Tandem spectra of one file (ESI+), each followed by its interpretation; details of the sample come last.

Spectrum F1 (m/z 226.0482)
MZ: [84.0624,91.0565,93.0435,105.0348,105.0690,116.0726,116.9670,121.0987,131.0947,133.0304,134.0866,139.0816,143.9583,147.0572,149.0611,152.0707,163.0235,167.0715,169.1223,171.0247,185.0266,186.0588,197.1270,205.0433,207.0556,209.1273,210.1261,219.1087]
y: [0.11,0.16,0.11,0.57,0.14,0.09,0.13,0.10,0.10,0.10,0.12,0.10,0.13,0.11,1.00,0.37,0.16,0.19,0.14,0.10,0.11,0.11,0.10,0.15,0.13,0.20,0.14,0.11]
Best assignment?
No formula scored well. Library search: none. Retention time: 0.8 min.

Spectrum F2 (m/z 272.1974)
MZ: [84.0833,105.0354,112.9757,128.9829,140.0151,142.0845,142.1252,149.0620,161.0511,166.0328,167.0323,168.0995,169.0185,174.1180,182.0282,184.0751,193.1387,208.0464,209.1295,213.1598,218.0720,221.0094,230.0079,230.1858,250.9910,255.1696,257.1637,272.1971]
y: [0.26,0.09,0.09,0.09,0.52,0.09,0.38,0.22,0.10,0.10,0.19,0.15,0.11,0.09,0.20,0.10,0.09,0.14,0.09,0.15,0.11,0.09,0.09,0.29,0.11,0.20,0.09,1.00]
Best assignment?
Losses from the precursor: NH3 to 255.1696, C2H2O to 230.1858. No formula scored well. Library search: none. Retention time: 1.4 min.

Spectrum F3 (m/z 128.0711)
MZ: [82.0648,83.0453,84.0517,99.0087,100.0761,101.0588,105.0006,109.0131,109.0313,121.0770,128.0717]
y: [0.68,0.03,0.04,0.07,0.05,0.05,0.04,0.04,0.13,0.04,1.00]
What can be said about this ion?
The ion is C6H10NO2+. A better scan would help confirm this. Retention time: 0.8 min.
Peak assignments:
  82.0648 C5H8N+ (loss of CH2O2)
  100.0761 C5H10NO+ (loss of CO)
  128.0717 C6H10NO2+ (precursor)
Possible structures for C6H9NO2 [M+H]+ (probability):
  4-Methylene-proline, C=C1CNC(C(=O)O)C1 (0.06)
  2,3,4,5-tetrahydropyridine-2-carboxylic acid, O=C(O)C1CCCC=N1 (0.05)
  3-azabicyclo[3.1.0]hexane-2-carboxylic acid, O=C(O)C1NCC2CC21 (0.03)
  none of these (0.86)

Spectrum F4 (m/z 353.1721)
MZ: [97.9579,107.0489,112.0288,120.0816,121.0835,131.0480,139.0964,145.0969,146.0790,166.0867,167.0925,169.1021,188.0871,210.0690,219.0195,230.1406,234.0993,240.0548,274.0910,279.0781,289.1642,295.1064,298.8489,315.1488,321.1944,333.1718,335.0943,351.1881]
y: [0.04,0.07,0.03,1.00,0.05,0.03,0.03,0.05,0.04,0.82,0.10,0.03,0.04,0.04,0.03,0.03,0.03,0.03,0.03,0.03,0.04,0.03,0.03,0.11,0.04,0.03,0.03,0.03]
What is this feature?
Tentative composition C17H25N2O6+. Class: Carboxylic acids and derivatives. Retention time: 1.0 min.
Peak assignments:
  107.0489 C7H7O+
  120.0816 C8H10N+
  145.0969 C6H13N2O2+
  166.0867 C9H12NO2+ (loss of C8H13NO4)

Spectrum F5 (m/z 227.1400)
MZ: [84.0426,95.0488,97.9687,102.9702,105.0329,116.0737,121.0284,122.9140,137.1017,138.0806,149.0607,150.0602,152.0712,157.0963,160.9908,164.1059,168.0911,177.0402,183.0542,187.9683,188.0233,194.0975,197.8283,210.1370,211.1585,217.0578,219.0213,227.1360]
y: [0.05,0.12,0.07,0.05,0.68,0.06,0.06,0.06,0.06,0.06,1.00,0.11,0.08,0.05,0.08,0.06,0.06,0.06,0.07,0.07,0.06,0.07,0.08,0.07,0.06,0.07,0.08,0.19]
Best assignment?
Tentative composition C11H19N2O3+. Retention time: 1.9 min.
Peak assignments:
  95.0488 C6H7O+ (loss of C5H12N2O2)
  105.0329 C7H5O+ (loss of C4H14N2O2)
  121.0284 C7H5O2+ (loss of C4H14N2O)
  149.0607 C9H9O2+ (loss of C2H10N2O)
  152.0712 C8H10NO2+ (loss of C3H9NO)

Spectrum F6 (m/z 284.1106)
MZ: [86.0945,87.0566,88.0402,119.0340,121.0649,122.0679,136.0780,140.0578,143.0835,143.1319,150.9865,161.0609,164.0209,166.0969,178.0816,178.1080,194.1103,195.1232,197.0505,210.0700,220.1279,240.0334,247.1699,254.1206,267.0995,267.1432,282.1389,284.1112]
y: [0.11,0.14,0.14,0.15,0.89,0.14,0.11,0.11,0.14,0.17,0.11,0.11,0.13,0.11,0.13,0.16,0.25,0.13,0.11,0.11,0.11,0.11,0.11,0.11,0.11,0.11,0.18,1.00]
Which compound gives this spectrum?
Low-mass fragments fit 121.0649 C8H9O+. No formula scored well. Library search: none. Retention time: 1.2 min.

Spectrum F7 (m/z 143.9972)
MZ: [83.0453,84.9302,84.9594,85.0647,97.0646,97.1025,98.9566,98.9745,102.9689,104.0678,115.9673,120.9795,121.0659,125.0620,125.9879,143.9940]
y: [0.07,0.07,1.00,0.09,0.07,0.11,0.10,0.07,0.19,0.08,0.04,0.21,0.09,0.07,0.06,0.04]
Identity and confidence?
Likely inorganic or metal-containing ion. Retention time: 1.5 min.

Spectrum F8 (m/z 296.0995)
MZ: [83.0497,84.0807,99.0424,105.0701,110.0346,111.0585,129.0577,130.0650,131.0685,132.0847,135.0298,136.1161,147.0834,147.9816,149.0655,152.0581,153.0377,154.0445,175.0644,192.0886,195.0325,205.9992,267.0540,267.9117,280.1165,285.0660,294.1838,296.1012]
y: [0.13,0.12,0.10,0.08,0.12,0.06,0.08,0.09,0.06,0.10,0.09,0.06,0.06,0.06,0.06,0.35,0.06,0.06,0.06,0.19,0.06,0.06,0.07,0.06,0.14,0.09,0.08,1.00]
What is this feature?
Low-mass fragments fit 130.0650 C9H8N+, 110.0346 C4H4N3O+, 105.0701 C8H9+, 84.0807 C5H10N+, 83.0497 C5H7O+. Commonly read as 130.0650 (indole methylene), 84.0807 (lysine or pipecolate immonium), though other structures fit. No formula scored well. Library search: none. Retention time: 1.5 min.

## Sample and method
Species: Homo sapiens
Instrument: maXis
Sample metadata: recent antibiotic use: <1 week; material: stool; extract: ethanol extraction; clinical group: rotavirus vaccine non-responder
Study: CMI - UVA Fecal Metabolomics 10.11.2018
